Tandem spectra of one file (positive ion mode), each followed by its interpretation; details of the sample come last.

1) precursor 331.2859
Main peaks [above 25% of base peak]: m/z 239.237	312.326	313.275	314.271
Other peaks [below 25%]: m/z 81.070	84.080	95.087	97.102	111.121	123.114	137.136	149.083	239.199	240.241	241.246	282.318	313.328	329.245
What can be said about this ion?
Precursor loses H2O to 313.275. By mass alone: 97.102 C7H13+, 95.087 C7H11+, 81.070 C6H9+. Elutes at 8.2 min.

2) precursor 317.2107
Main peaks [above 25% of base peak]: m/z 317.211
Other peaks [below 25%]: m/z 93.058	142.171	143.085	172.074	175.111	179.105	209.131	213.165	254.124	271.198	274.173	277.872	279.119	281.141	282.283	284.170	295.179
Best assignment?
Best ion formula, uncertain: C20H29O3+. This scan alone may not settle the call. Elutes at 8.1 min.

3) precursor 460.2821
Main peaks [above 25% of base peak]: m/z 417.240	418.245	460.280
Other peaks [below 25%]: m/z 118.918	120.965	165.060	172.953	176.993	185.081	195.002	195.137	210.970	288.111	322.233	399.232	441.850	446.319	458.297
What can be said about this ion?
Probably LPE O-16:1, C21H44NO6P, as [M+Na]+. Estimated probability 0.74. Elutes at 7.8 min.
Peak formulas, by exact mass: 460.280 C21H44NNaO6P+ (precursor); 417.240 C19H39NaO6P+; 195.137 C10H20NaO2+; 195.002 C3H9NaO6P+; 176.993 C3H7NaO5P+

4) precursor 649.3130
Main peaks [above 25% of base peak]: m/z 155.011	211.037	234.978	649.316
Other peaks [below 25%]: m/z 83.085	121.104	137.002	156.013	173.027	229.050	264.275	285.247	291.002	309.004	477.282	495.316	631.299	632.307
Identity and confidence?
Best ion formula, uncertain: C27H55O13P2+. Estimated probability 0.53. Elutes at 8.1 min.
Peak formulas, by exact mass: 649.316 C27H55O13P2+ (precursor); 631.299 C27H53O12P2+; 495.316 C24H47O10+; 477.282 C20H46O10P+; 229.050 C13H9O4+; 211.037 C6H12O6P+; 155.011 C3H8O5P+; 83.085 C6H11+

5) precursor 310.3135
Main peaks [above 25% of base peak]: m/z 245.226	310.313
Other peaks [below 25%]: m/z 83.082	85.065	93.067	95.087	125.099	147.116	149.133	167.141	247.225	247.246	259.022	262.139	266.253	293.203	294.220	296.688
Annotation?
Best ion formula, uncertain: C20H40NO+. This scan alone may not settle the call. Elutes at 7.9 min.

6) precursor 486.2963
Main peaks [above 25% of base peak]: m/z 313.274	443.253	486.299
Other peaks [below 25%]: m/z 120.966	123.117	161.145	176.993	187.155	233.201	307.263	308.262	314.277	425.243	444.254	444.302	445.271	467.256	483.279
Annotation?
A weak lead: LPE O-18:2, C23H46NO6P, [M+Na]+. Estimated probability 0.64. Elutes at 8.0 min.
Peak formulas, by exact mass: 486.299 C23H46NNaO6P+ (precursor); 443.253 C21H41NaO6P+; 425.243 C21H39NaO5P+; 313.274 C19H37O3+; 176.993 C3H7NaO5P+; 123.117 C9H15+

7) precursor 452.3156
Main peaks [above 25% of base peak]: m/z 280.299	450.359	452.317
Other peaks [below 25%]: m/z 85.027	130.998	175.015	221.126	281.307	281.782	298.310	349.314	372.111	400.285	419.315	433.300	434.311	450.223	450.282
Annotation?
Best ion formula, uncertain: C22H47NO6P+. This scan alone may not settle the call. Elutes at 8.1 min.

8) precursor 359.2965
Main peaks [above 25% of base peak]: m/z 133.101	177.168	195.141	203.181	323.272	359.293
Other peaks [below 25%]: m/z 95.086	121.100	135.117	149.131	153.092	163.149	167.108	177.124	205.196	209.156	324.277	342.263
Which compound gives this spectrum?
Composition C24H39O2+; not identified further. Elutes at 8.2 min.

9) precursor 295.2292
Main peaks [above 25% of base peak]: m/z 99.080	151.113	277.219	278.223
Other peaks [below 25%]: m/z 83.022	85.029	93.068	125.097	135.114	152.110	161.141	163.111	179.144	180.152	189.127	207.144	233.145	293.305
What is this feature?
Best ion formula, uncertain: C18H31O3+. Estimated probability 0.62. Elutes at 7.9 min.
Peak formulas, by exact mass: 277.219 C18H29O2+; 179.144 C12H19O+; 125.097 C8H13O+; 99.080 C6H11O+; 85.029 C4H5O2+

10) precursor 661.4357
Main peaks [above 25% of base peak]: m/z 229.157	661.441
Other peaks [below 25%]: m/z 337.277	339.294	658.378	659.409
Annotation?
Best ion formula, uncertain: C36H61N4O5S+. This scan alone may not settle the call. Estimated probability 0.76. Elutes at 8.1 min.
Peak formulas, by exact mass: 661.441 C36H61N4O5S+ (precursor); 229.157 C11H21N2O3+

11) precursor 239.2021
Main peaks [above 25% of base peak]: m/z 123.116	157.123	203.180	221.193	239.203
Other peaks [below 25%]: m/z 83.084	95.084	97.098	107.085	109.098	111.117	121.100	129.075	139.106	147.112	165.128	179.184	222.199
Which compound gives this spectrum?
Composition C15H27O2+; not identified further. Elutes at 8.2 min.

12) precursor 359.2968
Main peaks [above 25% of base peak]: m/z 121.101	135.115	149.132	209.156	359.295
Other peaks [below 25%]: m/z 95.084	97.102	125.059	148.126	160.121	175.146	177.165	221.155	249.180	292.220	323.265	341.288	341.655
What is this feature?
Best ion formula, uncertain: C24H39O2+. Elutes at 8.2 min.

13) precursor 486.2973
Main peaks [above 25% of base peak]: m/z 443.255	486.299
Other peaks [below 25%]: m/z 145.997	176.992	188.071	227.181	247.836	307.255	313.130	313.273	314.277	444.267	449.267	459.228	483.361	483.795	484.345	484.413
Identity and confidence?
A weak lead: LPE O-18:2, C23H46NO6P, [M+Na]+. This scan alone may not settle the call. Estimated probability 0.54. Elutes at 8.0 min.
Peak formulas, by exact mass: 486.299 C23H46NNaO6P+ (precursor); 443.255 C21H41NaO6P+; 313.273 C19H37O3+; 227.181 C17H23+; 188.071 C11H10NO2+; 176.992 C3H7NaO5P+

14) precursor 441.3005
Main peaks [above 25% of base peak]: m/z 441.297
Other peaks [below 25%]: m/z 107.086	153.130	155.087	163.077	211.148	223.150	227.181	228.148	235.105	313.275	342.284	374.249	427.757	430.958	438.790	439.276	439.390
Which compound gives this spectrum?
By mass alone: 155.087 C12H11+, 107.086 C8H11+. Elutes at 8.2 min.

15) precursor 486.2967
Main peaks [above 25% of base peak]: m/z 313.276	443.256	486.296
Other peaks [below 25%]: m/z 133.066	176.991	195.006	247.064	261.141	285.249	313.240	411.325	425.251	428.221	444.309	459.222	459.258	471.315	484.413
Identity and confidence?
Best ion formula, uncertain: C23H46NNaO6P+. Elutes at 8.1 min.

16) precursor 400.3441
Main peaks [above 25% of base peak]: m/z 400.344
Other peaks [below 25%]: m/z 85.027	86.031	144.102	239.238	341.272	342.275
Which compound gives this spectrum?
Composition C23H46NO4+; not identified further. Elutes at 8.1 min.

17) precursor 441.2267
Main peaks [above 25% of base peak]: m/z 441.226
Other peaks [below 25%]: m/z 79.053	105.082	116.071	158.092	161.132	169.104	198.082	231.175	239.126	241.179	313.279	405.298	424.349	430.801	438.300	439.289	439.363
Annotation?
Best ion formula, uncertain: C24H34NaO6+. This scan alone may not settle the call. Elutes at 8.1 min.

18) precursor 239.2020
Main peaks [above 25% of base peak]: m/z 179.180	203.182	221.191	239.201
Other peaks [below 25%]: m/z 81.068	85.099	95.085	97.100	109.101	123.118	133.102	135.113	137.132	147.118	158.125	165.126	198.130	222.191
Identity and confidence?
Composition C15H27O2+; not identified further. This scan alone may not settle the call. Elutes at 8.2 min.

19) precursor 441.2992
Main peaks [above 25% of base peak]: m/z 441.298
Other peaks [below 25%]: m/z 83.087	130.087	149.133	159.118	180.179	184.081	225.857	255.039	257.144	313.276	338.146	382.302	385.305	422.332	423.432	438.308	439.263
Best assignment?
Composition C26H42NaO4+; not identified further. Another ion of the same compound would help confirm this. Elutes at 8.2 min.

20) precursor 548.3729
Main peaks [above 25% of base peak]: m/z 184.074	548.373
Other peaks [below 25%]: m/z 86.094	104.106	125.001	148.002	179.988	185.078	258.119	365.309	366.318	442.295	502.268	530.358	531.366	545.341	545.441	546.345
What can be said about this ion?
Probably LPC 20:2, C28H54NO7P, as [M+H]+. Estimated probability 0.74. Elutes at 8.1 min.
Peak formulas, by exact mass: 548.373 C28H55NO7P+ (precursor); 530.358 C28H53NO6P+; 442.295 C20H45NO7P+; 366.318 C26H40N+; 184.074 C5H15NO4P+; 125.001 C2H6O4P+

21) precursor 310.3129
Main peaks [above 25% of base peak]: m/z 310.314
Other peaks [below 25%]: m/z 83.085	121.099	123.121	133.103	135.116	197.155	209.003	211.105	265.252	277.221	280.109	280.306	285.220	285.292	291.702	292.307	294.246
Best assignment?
By mass alone: 83.085 C6H11+. Elutes at 7.9 min.

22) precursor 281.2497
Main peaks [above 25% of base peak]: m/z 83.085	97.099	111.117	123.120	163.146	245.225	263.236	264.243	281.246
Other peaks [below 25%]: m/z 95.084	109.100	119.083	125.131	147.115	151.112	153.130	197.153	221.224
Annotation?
Composition C18H33O2+; not identified further. This scan alone may not settle the call. Elutes at 7.9 min.

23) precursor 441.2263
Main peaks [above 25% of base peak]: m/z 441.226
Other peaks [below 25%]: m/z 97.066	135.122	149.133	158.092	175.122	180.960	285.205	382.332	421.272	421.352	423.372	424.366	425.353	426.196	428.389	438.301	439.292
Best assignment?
Best ion formula, uncertain: C24H34NaO6+. This scan alone may not settle the call. Elutes at 8.1 min.

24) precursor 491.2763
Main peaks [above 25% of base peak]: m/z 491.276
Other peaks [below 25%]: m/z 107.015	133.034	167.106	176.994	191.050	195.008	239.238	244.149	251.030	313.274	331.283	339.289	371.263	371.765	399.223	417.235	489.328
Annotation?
Best ion formula, uncertain: C22H45NaO8P+. This scan alone may not settle the call. Elutes at 8.2 min.

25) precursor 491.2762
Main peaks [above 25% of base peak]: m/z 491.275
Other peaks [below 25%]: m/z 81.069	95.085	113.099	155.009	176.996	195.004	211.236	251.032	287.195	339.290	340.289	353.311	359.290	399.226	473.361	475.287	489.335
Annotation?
Best ion formula, uncertain: C22H45NaO8P+. This scan alone may not settle the call. Elutes at 8.1 min.

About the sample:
Source: Mus musculus
Instrument: maXis
Preparation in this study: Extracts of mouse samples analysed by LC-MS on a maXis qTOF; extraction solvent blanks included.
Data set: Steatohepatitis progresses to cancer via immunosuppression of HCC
Tags: HCC, NAFLD, NASH
